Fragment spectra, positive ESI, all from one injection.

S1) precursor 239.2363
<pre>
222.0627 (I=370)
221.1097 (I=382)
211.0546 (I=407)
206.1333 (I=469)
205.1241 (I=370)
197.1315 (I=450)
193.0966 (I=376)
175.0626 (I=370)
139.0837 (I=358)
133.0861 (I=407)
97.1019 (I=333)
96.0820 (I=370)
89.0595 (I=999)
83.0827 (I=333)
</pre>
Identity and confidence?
Ion formula probably C16H31O+. A better scan would help confirm this. Much of the strong signal is not assigned to this ion. RT 1.7 min.

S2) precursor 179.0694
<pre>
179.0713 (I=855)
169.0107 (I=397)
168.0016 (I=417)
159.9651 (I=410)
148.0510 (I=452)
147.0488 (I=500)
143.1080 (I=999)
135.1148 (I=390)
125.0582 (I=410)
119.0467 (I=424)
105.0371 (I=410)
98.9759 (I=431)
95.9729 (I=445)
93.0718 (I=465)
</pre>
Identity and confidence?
Ion formula probably C10H11O3+. A better scan would help confirm this. Much of the strong signal is not assigned to this ion. RT 1.7 min.

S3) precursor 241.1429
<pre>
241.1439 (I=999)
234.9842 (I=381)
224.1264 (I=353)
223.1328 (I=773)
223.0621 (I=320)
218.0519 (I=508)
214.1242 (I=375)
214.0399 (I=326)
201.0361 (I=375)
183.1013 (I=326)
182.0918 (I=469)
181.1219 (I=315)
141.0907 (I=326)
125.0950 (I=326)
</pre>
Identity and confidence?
Ion formula probably C13H21O4+. A better scan would help confirm this. Much of the strong signal is not assigned to this ion. RT 1.7 min.

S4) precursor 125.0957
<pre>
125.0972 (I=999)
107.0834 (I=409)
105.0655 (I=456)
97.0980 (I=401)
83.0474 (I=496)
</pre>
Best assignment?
Ion formula C8H13O+; adduct and structure open. A better scan would help confirm this. RT 1.8 min.

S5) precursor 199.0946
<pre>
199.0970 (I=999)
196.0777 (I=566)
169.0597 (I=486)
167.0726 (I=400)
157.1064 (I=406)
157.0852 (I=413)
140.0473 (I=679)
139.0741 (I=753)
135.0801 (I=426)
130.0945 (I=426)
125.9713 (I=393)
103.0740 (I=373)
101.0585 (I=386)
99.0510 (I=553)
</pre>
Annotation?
Losses from the precursor: C2H4O2 to 139.0741. No confident formula. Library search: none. RT 1.8 min.

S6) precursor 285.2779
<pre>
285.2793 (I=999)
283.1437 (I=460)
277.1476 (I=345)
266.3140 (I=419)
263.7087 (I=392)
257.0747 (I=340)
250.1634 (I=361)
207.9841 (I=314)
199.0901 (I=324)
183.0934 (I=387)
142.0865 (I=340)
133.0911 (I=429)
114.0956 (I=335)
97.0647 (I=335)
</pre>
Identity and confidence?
Ion formula probably C18H37O2+. A better scan would help confirm this. Much of the strong signal is not assigned to this ion. RT 1.8 min.

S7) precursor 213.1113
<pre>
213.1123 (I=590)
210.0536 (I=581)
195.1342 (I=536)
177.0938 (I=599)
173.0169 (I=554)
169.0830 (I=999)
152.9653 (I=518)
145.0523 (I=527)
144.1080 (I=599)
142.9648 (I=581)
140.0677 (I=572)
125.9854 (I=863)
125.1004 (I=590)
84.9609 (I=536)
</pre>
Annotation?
Ion formula probably C11H17O4+. A better scan would help confirm this. Much of the strong signal is not assigned to this ion. RT 1.8 min.

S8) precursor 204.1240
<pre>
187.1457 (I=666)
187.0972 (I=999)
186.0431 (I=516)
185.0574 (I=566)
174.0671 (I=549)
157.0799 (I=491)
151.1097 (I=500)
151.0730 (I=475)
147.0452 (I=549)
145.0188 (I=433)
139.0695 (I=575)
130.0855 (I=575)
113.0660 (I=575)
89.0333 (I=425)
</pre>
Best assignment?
Ion formula probably C9H18NO4+. A better scan would help confirm this. Much of the strong signal is not assigned to this ion. RT 1.8 min.

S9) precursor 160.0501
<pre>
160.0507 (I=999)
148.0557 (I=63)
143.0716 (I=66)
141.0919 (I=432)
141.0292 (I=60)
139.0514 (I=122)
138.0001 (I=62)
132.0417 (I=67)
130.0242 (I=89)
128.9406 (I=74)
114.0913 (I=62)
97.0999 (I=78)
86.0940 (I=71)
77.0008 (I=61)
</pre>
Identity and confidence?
No confident formula. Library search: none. RT 1.9 min.

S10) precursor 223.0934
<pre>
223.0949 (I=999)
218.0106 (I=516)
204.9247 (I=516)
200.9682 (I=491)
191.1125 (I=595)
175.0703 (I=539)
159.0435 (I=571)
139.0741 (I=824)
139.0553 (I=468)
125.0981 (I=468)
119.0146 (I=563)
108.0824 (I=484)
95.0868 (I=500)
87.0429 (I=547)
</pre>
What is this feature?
Ion formula probably C10H16NaO4+. A better scan would help confirm this. Much of the strong signal is not assigned to this ion. RT 1.9 min.

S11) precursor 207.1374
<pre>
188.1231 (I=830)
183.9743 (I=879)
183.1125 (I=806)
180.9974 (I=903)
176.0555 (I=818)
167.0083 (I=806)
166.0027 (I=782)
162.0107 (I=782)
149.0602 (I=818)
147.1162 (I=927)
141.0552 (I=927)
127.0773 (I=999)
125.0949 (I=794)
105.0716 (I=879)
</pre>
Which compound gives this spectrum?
Ion formula probably C13H19O2+. A better scan would help confirm this. Much of the strong signal is not assigned to this ion. RT 1.9 min.

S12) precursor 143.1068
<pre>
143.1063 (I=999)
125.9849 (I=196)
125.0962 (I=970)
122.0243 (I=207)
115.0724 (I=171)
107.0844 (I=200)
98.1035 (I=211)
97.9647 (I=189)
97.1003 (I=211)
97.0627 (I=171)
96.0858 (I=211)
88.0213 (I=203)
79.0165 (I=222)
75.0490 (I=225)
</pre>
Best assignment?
C8H15O2+; most likely C8H14O2 as [M+H]+. No structure assigned. RT 1.9 min.

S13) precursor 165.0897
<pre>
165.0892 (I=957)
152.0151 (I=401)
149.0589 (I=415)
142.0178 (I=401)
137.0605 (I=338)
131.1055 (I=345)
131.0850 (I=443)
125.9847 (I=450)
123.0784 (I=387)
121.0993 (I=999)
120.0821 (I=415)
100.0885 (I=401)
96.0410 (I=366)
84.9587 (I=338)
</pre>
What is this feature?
Losses from the precursor: C2H2O to 123.0784, CO2 to 121.0993. By mass alone: 131.0850 C10H11+. No confident formula. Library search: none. RT 1.9 min.

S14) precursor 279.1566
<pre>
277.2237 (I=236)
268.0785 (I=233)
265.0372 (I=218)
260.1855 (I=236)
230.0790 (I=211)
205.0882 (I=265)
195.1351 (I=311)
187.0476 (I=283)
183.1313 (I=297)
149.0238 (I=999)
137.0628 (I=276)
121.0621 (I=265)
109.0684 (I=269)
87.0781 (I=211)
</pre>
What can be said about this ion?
Ion formula probably C14H24NaO4+. Much of the strong signal is not assigned to this ion. RT 1.9 min.

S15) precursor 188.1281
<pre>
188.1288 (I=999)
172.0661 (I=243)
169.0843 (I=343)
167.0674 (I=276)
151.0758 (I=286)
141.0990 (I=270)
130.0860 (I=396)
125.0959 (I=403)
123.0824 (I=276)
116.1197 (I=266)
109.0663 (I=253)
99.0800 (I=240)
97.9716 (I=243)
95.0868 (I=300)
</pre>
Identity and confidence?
Ion formula C9H18NO3+; adduct and structure open. Much of the strong signal is not assigned to this ion. RT 2.0 min.

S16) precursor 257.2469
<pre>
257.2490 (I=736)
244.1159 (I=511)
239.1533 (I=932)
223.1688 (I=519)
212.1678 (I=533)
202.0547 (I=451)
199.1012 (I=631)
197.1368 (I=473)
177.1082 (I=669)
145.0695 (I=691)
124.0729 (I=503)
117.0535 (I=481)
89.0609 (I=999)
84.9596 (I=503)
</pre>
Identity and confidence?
Ion formula probably C16H33O2+. A better scan would help confirm this. Much of the strong signal is not assigned to this ion. RT 2.0 min.

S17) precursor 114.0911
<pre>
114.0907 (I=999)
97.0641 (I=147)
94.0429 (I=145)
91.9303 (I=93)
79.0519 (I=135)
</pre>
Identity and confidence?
Ion formula C6H12NO+; adduct and structure open. RT 2.1 min.

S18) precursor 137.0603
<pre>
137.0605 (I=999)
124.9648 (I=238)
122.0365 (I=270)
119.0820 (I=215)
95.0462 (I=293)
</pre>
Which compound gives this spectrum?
C8H9O2+; most likely C8H8O2 as [M+H]+. No structure assigned. RT 2.2 min.

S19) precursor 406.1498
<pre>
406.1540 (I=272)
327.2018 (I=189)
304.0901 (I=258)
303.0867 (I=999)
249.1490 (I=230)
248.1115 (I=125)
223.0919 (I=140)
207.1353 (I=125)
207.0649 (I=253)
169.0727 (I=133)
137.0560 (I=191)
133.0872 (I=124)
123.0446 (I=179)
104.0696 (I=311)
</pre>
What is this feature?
By mass alone: 123.0446 C7H7O2+, 104.0696 C4H10NO2+. No confident formula. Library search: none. RT 2.2 min.

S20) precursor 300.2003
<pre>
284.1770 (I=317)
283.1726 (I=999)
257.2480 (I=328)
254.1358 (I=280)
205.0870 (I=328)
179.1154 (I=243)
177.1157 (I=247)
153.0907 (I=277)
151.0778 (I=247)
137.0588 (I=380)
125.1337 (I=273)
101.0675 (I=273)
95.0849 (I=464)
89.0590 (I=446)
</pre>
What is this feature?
Ion formula probably C12H30NO7+. This spectrum alone may not be enough to confirm it. Much of the strong signal is not assigned to this ion. RT 2.2 min.

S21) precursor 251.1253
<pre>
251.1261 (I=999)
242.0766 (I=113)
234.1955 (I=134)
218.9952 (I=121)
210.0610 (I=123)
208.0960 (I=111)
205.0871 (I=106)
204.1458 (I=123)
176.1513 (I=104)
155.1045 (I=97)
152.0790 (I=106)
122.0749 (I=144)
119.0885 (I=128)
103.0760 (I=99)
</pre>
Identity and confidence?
Ion formula probably C12H20NaO4+. A better scan would help confirm this. Much of the strong signal is not assigned to this ion. RT 2.3 min.

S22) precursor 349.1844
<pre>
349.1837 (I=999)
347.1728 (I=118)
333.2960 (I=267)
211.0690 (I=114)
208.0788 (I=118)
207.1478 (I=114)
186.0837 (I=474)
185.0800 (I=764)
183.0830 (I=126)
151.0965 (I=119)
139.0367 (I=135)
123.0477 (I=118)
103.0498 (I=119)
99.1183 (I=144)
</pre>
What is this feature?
Ion formula probably C14H30NaO8+. This ion alone may not settle the call. RT 2.3 min.

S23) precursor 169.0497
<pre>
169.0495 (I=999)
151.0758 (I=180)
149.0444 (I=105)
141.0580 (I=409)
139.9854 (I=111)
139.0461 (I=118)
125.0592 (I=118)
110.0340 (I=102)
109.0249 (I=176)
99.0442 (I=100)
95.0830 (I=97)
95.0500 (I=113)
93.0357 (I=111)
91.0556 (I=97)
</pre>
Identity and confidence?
Ion formula C8H9O4+; adduct and structure open. RT 2.3 min.

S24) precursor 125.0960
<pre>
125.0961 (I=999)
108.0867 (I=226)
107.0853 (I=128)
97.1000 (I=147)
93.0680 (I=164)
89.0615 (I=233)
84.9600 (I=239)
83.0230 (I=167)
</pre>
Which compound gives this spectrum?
Ion formula probably C8H13O+. A better scan would help confirm this. RT 2.4 min.

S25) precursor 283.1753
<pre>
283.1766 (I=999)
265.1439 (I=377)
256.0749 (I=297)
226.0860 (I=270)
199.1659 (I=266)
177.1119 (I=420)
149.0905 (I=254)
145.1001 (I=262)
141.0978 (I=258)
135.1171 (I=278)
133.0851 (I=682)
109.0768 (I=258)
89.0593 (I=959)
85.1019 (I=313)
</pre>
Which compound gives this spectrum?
Ion formula C12H27O7+; adduct and structure open. A better scan would help confirm this. RT 2.4 min.

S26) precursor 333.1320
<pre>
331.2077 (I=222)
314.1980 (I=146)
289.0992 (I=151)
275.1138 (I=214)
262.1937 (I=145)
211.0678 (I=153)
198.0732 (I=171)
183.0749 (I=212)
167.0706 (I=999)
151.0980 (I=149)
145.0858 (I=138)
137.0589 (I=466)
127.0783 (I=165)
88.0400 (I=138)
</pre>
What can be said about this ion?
Ion formula probably C18H21O6+. A better scan would help confirm this. Much of the strong signal is not assigned to this ion. RT 2.4 min.

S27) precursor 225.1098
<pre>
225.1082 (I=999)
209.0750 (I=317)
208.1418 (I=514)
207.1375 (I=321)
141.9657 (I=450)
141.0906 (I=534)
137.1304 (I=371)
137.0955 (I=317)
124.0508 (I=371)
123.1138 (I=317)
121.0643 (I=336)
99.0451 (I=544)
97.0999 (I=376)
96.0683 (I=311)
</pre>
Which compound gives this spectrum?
Ion formula probably C10H18NaO4+. A better scan would help confirm this. Much of the strong signal is not assigned to this ion. RT 2.5 min.

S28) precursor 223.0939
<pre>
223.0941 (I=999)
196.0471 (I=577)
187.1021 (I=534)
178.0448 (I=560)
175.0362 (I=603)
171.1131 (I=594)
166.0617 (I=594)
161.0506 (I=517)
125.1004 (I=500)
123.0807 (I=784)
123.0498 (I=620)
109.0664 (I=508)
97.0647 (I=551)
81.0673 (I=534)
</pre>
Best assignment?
Ion formula probably C10H16NaO4+. A better scan would help confirm this. Much of the strong signal is not assigned to this ion. RT 2.5 min.

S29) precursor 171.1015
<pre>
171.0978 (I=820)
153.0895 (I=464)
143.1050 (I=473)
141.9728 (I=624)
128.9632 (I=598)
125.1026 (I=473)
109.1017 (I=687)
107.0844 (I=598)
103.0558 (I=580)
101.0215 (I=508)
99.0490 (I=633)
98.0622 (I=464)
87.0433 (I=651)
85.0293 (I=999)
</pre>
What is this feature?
Losses from the precursor: H2O to 153.0895, CH2O2 + H2O to 107.0844. By mass alone: 109.1017 C8H13+, 87.0433 C4H7O2+, 85.0293 C4H5O2+. No confident formula. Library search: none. RT 2.6 min.

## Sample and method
Listed for the study as a whole: Homo sapiens, environmental samples
Mass spectrometer: maXis
Preparation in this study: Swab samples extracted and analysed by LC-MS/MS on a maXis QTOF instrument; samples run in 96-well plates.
Material: house wall surface
Project: Amazon skin and environmental samples
Tags: Amazon, skin, environment
